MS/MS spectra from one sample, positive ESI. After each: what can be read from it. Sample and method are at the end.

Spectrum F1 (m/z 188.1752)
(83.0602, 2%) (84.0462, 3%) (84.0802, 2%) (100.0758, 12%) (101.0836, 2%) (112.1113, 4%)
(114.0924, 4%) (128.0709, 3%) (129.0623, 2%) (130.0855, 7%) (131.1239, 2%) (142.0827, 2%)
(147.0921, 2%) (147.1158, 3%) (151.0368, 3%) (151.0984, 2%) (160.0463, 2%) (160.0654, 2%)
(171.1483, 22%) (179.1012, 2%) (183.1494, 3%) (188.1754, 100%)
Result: Likely formula C9H21N3O ([M+H]+, ion C9H22N3O+). Confidence 0.87. Retention 17 s.
Structure candidates for C9H21N3O [M+H]+, most likely first: N1-Acetylspermidine, CC(=O)NCCCNCCCCN (21%) | N8-Acetylspermidine, CC(=O)NCCCCNCCCN (6%) | 2,4-diamino-N-pentylbutanamide, CCCCCNC(=O)C(N)CCN (4%) | not listed (69%)

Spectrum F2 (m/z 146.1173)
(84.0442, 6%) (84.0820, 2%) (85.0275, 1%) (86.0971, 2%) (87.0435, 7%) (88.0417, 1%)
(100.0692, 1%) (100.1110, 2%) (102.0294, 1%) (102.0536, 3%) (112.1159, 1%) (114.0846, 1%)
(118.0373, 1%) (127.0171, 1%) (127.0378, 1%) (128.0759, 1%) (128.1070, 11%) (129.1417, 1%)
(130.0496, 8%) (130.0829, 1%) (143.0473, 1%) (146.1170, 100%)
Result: The ion is C7H16NO2+. This scan alone may not settle the call. Confidence 0.97. Retention 18 s.

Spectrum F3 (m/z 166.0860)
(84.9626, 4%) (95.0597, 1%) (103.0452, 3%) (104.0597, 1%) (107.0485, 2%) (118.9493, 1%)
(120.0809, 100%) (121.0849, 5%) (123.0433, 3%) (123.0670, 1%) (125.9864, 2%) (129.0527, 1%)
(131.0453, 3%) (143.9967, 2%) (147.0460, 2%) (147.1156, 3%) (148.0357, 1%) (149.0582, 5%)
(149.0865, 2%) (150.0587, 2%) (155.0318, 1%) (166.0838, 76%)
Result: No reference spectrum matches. Formula candidates: C9H12NO2+ (37% of fragment height). The first would be C9H11NO2 as [M+H]+. Mass differences fit CH2O2 to 120.0809. Low-mass fragments fit 120.0809 C8H10N+. Retention 30 s.

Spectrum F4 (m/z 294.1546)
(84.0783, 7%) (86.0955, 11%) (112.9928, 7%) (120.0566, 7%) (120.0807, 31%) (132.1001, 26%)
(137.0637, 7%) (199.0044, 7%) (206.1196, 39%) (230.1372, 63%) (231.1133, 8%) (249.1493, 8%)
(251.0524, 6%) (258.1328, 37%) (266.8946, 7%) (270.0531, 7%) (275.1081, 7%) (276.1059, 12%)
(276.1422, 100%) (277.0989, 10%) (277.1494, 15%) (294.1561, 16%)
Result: Fragments: 276.1422 C12H22NO6+, 230.1372 C11H20NO4+. Likely formula C12H23NO7 ([M+H]+, ion C12H24NO7+). Confidence 0.80. Retention 39 s.

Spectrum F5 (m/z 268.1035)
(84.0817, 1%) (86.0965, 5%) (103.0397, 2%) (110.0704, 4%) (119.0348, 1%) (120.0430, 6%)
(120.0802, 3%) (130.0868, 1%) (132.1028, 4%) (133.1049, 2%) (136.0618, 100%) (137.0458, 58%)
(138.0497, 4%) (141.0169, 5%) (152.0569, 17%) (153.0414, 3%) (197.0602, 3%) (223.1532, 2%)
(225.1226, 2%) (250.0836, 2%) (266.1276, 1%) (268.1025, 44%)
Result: Likely Adenosine, Nc1ncnc2c1ncn2C1OC(CO)C(O)C1O (C10H13N5O4, [M+H]+). Class: Purine nucleosides. Confidence 0.78. Retention 24 s.
Structure candidates for C10H13N5O4 [M+H]+, most likely first: Adenosine, Nc1ncnc2c1ncn2C1OC(CO)C(O)C1O (78%) | not listed (22%)

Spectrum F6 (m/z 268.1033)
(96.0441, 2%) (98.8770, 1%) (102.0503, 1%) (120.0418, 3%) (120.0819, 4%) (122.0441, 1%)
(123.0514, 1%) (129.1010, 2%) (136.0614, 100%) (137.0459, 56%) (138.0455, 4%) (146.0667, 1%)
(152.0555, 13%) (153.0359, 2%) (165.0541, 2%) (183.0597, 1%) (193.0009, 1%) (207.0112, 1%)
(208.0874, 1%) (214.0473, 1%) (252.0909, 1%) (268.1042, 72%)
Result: Fragment formulas: 152.0555 C5H6N5O+, 137.0459 C5H5N4O+. Likely Adenosine, Nc1ncnc2c1ncn2C1OC(CO)C(O)C1O (C10H13N5O4, [M+H]+). Class: Purine nucleosides. Confidence 0.77. Retention 51 s.
Structure candidates for C10H13N5O4 [M+H]+, most likely first: Adenosine, Nc1ncnc2c1ncn2C1OC(CO)C(O)C1O (77%) | not listed (23%)

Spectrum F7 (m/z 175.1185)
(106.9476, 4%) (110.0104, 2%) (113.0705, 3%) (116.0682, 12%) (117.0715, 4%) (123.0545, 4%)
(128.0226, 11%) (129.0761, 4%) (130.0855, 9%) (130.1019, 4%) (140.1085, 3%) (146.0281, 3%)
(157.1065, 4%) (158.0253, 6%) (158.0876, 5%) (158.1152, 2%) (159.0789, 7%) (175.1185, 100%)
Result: Likely formula C6H14N4O2 ([M+H]+, ion C6H15N4O2+). Retention 16 s.

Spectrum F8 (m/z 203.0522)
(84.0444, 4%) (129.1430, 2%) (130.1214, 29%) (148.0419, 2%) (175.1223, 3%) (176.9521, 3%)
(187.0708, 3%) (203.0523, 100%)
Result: Ion formula probably C6H12NaO6+. This scan alone may not settle the call. Retention 16 s.

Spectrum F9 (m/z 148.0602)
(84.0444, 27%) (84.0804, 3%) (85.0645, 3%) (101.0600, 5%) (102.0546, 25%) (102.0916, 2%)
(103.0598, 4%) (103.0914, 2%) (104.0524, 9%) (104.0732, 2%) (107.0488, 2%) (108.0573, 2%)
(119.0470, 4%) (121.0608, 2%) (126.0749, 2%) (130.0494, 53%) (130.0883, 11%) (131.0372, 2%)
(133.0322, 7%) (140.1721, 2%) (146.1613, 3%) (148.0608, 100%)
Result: Likely glutamic acid, NC(CCC(=O)O)C(=O)O (C5H9NO4, [M+H]+). Class: Carboxylic acids and derivatives. This scan alone may not settle the call. Confidence 0.88. Retention 23 s.
Structure candidates for C5H9NO4 [M+H]+, most likely first: glutamic acid, NC(CCC(=O)O)C(=O)O (88%) | not listed (12%)

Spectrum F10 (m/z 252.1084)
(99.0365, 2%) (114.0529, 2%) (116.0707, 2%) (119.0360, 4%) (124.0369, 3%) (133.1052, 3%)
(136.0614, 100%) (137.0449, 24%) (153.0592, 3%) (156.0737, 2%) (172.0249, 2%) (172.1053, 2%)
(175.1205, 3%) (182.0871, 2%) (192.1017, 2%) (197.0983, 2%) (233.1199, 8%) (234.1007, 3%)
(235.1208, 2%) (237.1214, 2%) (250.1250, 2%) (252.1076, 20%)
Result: Tentatively Deoxyadenosine, Nc1ncnc2c1ncn2C1CC(O)C(CO)O1 (C10H13N5O3, [M+H]+). Confidence 0.57. Retention 23 s.
Structure candidates for C10H13N5O3 [M+H]+, most likely first: Deoxyadenosine, Nc1ncnc2c1ncn2C1CC(O)C(CO)O1 (57%) | 5'-deoxyadenosine, CC1OC(n2cnc3c(N)ncnc32)C(O)C1O (4%) | cordycepin, Nc1ncnc2c1ncn2C1OC(CO)CC1O (4%) | not listed (35%)

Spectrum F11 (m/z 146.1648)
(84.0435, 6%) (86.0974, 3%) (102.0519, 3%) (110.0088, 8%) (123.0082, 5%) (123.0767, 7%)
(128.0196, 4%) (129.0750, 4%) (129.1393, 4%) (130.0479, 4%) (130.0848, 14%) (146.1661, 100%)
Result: Ion formula probably C7H20N3+. This scan alone may not settle the call. Retention 16 s.

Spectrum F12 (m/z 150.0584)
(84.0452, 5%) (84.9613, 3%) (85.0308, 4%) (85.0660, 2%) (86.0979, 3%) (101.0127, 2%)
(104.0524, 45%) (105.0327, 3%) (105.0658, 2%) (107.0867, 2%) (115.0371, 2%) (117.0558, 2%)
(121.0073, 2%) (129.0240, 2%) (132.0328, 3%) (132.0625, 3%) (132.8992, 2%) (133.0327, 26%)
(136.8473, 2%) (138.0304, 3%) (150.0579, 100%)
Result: Likely Methionine, CSCCC(N)C(=O)O (C5H11NO2S, [M+H]+). Class: Carboxylic acids and derivatives. This scan alone may not settle the call. Confidence 0.81. Retention 26 s.
Structure candidates for C5H11NO2S [M+H]+, most likely first: Methionine, CSCCC(N)C(=O)O (81%) | not listed (19%)

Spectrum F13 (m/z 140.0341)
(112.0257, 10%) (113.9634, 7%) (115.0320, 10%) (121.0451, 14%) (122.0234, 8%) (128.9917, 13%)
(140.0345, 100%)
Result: Likely formula C6H5NO3 ([M+H]+, ion C6H6NO3+). Retention 32 s.

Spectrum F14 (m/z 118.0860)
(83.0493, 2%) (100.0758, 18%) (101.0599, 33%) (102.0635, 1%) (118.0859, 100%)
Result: The ion is C5H12NO2+. This scan alone may not settle the call. Confidence 0.97. Retention 18 s.

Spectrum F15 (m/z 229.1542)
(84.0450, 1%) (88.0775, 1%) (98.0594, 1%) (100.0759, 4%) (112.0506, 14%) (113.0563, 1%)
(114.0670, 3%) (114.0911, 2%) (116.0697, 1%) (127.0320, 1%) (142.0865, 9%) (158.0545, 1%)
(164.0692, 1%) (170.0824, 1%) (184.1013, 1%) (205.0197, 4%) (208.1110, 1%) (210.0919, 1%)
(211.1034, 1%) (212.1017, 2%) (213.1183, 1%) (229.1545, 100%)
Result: Ion formula probably C11H21N2O3+. This scan alone may not settle the call. Retention 19 s.

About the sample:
Source: Mus musculus
Mass spectrometer: maXis
Study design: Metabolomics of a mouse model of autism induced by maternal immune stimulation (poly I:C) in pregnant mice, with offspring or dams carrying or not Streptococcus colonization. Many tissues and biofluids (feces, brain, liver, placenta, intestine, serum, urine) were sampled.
Material: cecum
Title: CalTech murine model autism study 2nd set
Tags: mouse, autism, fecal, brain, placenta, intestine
